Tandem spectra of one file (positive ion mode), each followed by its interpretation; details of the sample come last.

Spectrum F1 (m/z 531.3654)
79.054 1 C6H7+
81.070 3 C6H9+
83.050 1 C5H7O+
93.070 3 C7H9+
94.102 1
95.086 4 C7H11+
105.070 2 C8H9+
107.086 3 C8H11+
109.102 3 C8H13+
119.086 3 C9H11+
121.101 2
123.080 2
125.096 2
133.101 4
145.101 2 C11H13+
147.117 2 C11H15+
151.112 2 C10H15O+
173.132 2 C13H17+
233.115 19 C12H18NaO3+
296.258 1
319.225 2
321.240 11 C18H34NaO3+
369.393 1
507.537 1
513.354 4 C30H50NaO5+
531.367 100 C30H52NaO6+ precursor
What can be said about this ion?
Ion formula C30H52NaO6+; adduct and structure open. This scan alone may not settle the call. It comes off at 7.0 min.

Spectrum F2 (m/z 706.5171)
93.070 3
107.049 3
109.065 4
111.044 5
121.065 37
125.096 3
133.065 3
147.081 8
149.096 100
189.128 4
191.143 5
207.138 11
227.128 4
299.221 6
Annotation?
Ranked ion formulas (unconfirmed): C41H73NO6P+ (100% of fragment height). Under C41H73NO6P+: peaks explained: 207.138 C13H19O2+, 191.143 C13H19O+, 189.128 C13H17O+, 149.096 C10H13O+, 147.081 C10H11O+, 121.065 C8H9O+, 111.044 C6H7O2+, 109.065 C7H9O+. It comes off at 7.0 min.

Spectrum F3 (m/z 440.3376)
81.070 14 C6H9+
83.085 7 C6H11+
91.054 35 C7H7+
93.070 100 C7H9+
95.050 12 C6H7O+
95.086 12 C7H11+
99.974 5
107.085 7 C8H11+
109.101 13 C8H13+
111.081 14 C7H11O+
119.086 8 C9H11+
123.117 8 C9H15+
133.101 6
135.080 6
135.117 9 C10H15+
137.096 8 C9H13O+
281.323 6
Annotation?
Best ion formula, uncertain: C25H46NO5+. It comes off at 7.0 min.

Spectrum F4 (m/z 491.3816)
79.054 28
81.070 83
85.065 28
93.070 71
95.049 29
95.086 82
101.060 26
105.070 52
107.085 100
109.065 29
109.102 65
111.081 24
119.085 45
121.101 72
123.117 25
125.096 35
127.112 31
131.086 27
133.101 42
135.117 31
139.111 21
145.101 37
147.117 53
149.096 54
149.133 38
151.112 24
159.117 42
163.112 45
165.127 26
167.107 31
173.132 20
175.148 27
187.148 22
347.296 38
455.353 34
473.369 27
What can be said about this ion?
Ranked ion formulas (unconfirmed): C27H52N2NaO4+ (92% of fragment height). Small ions: 173.132 C13H17+, 167.107 C10H15O2+, 165.127 C11H17O+, 163.112 C11H15O+, 159.117 C12H15+, 149.133 C11H17+, 149.096 C10H13O+, 147.117 C11H15+, 145.101 C11H13+, 139.111 C9H15O+, 135.117 C10H15+, 131.086 C10H11+, 127.112 C8H15O+, 123.117 C9H15+, 119.085 C9H11+, 111.081 C7H11O+, 109.102 C8H13+, 109.065 C7H9O+, 107.085 C8H11+, 105.070 C8H9+, 101.060 C5H9O2+, 95.086 C7H11+, 95.049 C6H7O+, 93.070 C7H9+, 85.065 C5H9O+, 81.070 C6H9+, 79.054 C6H7+. It comes off at 7.1 min.

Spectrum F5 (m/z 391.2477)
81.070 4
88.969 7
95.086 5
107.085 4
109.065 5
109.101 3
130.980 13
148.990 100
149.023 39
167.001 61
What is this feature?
Best ion formula, uncertain: C23H35O5+. The call may need more than this one scan. Much of the strong signal is not assigned to this ion. It comes off at 7.1 min.

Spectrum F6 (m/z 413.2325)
79.055 6 C6H7+
81.070 19 C6H9+
83.050 5 C5H7O+
83.086 6 C6H11+
91.054 6 C7H7+
93.070 15 C7H9+
95.086 28 C7H11+
105.070 12 C8H9+
107.085 13 C8H11+
109.065 6 C7H9O+
109.101 17 C8H13+
119.085 13 C9H11+
121.101 18
125.096 8
133.101 6
135.117 16 C10H15+
143.085 7 C11H11+
145.101 11 C11H13+
147.117 16 C11H15+
149.133 8 C11H17+
159.117 12 C12H15+
173.132 15 C13H17+
187.147 8 C14H19+
188.983 19 C4H6NaO5S+
201.163 6 C15H21+
242.095 46
301.107 54 C12H22NaO5S+
377.119 7
413.233 100 C20H38NaO5S+ precursor
What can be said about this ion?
Best ion formula, uncertain: C20H38NaO5S+. This scan alone may not settle the call. It comes off at 7.1 min.

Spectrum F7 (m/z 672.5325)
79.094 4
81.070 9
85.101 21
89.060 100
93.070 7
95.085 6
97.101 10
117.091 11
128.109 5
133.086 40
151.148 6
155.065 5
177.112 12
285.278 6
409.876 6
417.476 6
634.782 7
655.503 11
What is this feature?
Small ions: 151.148 C11H19+, 117.091 C6H13O2+, 97.101 C7H13+, 95.085 C7H11+, 93.070 C7H9+, 89.060 C4H9O2+, 85.101 C6H13+, 81.070 C6H9+. Often a marker: 89.060 (polyethylene glycol unit); isomers are possible. It comes off at 7.2 min.

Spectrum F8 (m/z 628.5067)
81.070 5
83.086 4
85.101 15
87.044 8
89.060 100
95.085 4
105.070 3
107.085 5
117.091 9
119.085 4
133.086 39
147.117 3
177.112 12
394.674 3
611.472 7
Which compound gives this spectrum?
Small ions: 117.091 C6H13O2+, 89.060 C4H9O2+, 87.044 C4H7O2+, 85.101 C6H13+. Often a marker: 89.060 (polyethylene glycol unit); isomers are possible. It comes off at 7.2 min.

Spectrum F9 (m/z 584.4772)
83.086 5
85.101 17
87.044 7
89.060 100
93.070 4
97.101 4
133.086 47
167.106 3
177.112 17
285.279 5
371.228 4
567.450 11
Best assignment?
Precursor loses NH3 to 567.450. Small ions: 89.060 C4H9O2+, 87.044 C4H7O2+, 85.101 C6H13+, 83.086 C6H11+. Often a marker: 89.060 (polyethylene glycol unit); isomers are possible. It comes off at 7.2 min.

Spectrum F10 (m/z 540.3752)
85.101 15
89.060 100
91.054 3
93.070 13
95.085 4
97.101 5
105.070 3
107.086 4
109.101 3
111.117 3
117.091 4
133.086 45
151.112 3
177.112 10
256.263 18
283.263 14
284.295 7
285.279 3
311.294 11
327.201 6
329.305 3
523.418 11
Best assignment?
Ranked ion formulas (unconfirmed): C26H54NO10+ (95% of fragment height). Small ions: 93.070 C7H9+, 89.060 C4H9O2+, 85.101 C6H13+. Often a marker: 89.060 (polyethylene glycol unit); isomers are possible. It comes off at 7.2 min.

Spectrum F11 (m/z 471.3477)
81.070 8 C6H9+
93.070 6 C7H9+
95.086 10 C7H11+
105.070 5 C8H9+
107.086 8 C8H11+
109.101 8 C8H13+
119.086 4 C9H11+
121.065 3 C8H9O+
121.101 7
123.117 5 C9H15+
125.095 2
127.112 3 C8H15O+
131.087 2
133.101 6
135.117 5 C10H15+
137.132 4 C10H17+
145.101 3 C11H13+
147.117 8 C11H15+
149.060 7 C9H9O2+
149.133 3 C11H17+
159.117 5 C12H15+
161.132 14 C12H17+
163.112 3 C11H15O+
173.132 4 C13H17+
175.111 3 C12H15O+
189.164 3 C14H21+
191.180 8 C14H23+
201.164 2 C15H21+
276.853 2
281.189 3 C20H25O+
287.202 2
293.141 2
331.228 9
434.042 3
453.338 8 C30H45O3+
471.345 100 C30H47O4+ precursor
Best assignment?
[M+H]+ of C30H46O4; best candidate, uncertain: enoxolone, CC1(C(=O)O)CCC2(C)CCC3(C)C(=CC(=O)C4C5(C)CCC(O)C(C)(C)C5CCC43C)C2C1. Likely class: Prenol lipids. It comes off at 7.2 min.
Chance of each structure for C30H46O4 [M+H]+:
enoxolone, CC1(C(=O)O)CCC2(C)CCC3(C)C(=CC(=O)C4C5(C)CCC(O)C(C)(C)C5CCC43C)C2C1 (69%)
Obtusilin, CC1CCC2(C(=O)O)CCC3(C)C(=CC(=O)C4C5(C)CCC(O)C(C)(C)C5CCC43C)C2C1C (6%)
COC(=O)C1CCC2(C)CCC3(C)C(=CC(=O)C4C5(C)CCC(O)C(C)(C)C5CCC43C)C2C1 (5%)
not listed (20%)

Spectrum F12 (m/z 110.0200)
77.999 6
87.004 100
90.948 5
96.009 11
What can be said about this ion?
Probably not a sample metabolite as such: magnesium adduct ion, MgC2H4N3O+. It comes off at 7.2 min.

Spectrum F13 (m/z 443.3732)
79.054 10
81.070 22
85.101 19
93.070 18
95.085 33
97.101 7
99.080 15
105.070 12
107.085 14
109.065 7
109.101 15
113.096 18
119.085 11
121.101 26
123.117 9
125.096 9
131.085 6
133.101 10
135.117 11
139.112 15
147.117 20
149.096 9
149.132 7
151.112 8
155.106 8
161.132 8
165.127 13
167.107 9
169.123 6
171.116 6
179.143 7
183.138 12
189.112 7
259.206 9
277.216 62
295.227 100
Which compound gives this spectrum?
Ranked ion formulas (unconfirmed): C26H51O5+ (80% of fragment height). The first would be C26H50O5 as [M+H]+. Under C26H51O5+: assigned ions: 189.112 C9H17O4+, 183.138 C11H19O2+, 179.143 C12H19O+, 171.116 C13H15+, 169.123 C10H17O2+, 167.107 C10H15O2+, 165.127 C11H17O+, 161.132 C12H17+, 155.106 C9H15O2+, 151.112 C10H15O+, 149.132 C11H17+, 149.096 C10H13O+, 147.117 C11H15+, 139.112 C9H15O+, 135.117 C10H15+, 131.085 C10H11+, 123.117 C9H15+, 119.085 C9H11+, 113.096 C7H13O+, 109.101 C8H13+, 109.065 C7H9O+, 107.085 C8H11+, 105.070 C8H9+, 99.080 C6H11O+, 97.101 C7H13+, 95.085 C7H11+, 93.070 C7H9+, 85.101 C6H13+, 81.070 C6H9+, 79.054 C6H7+. It comes off at 7.3 min.

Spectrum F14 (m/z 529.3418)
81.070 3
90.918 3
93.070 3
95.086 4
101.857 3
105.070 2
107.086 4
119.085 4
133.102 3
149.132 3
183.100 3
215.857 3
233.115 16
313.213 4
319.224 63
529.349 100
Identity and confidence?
Small ions: 119.085 C9H11+, 107.086 C8H11+, 95.086 C7H11+, 93.070 C7H9+, 81.070 C6H9+. It comes off at 7.3 min.

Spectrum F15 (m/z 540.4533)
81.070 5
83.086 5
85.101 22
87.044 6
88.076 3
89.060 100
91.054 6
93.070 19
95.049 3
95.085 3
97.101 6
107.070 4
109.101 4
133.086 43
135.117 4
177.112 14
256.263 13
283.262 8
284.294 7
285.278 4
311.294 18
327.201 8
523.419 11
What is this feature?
Small ions: 97.101 C7H13+, 93.070 C7H9+, 91.054 C7H7+, 89.060 C4H9O2+, 87.044 C4H7O2+, 85.101 C6H13+. Often a marker: 89.060 (polyethylene glycol unit); isomers are possible. It comes off at 7.3 min.

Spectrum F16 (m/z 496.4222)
83.085 3
85.101 19 C6H13+
87.044 4
89.060 100
97.101 5 C7H13+
133.086 37
177.113 9
283.175 12 C12H27O7+
283.263 6
285.279 5
479.395 20 C26H55O7+
Best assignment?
Ion C26H58NO7+, likely [M+NH4]+ of C26H54O7; structure open. This scan alone may not settle the call. It comes off at 7.3 min.
Chance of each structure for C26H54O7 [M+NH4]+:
3,6,9,12,15,18-Hexaoxadotriacontan-1-ol, CCCCCCCCCCCCCCOCCOCCOCCOCCOCCOCCO (25%)
CCCCCCCCCCCCC(C)OCCOCCOCCOCCOCCOCCO (in silico) (5%)
not listed (70%)

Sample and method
Organism listed for the study: Homo sapiens
MS platform: Q Exactive
Extract: ethanol
Setting: house
Material: surface swab
Title: Homechem LCMS data
